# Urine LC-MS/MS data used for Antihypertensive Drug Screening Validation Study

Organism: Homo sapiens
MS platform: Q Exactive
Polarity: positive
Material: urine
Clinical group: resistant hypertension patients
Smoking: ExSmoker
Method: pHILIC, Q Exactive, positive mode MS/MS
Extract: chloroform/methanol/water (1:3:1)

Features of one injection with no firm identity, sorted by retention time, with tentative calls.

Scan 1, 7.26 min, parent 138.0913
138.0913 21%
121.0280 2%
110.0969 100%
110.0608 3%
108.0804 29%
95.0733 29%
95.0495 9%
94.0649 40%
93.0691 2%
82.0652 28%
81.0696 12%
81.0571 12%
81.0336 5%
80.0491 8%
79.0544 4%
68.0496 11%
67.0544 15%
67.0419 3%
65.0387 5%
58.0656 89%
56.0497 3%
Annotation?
Fragments with one fitting formula: 108.0804 C7H10N+, 95.0495 C6H7O+, 94.0649 C6H8N+, 82.0652 C5H8N+, 81.0696 C6H9+, 81.0336 C5H5O+, 80.0491 C5H6N+, 68.0496 C4H6N+, 67.0544 C5H7+, 65.0387 C5H5+, 58.0656 C3H8N+.

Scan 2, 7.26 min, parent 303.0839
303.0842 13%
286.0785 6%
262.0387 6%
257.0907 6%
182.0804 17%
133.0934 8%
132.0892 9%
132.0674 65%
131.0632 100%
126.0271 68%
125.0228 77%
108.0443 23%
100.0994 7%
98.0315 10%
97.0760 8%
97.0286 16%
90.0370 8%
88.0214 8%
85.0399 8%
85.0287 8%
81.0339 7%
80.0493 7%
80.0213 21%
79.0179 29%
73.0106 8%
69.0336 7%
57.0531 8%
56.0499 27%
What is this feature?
Tentative composition C11H16N3O5S+. The selected precursor is its M+1 isotope peak.

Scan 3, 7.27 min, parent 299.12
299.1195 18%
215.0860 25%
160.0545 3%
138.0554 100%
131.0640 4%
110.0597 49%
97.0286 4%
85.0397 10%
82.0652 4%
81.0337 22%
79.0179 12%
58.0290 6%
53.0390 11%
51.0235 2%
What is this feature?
Fragments with one fitting formula: 110.0597 C6H8NO+, 85.0397 C3H5N2O+, 81.0337 C5H5O+, 79.0179 C5H3O+, 58.0290 C2H4NO+, 53.0390 C4H5+.
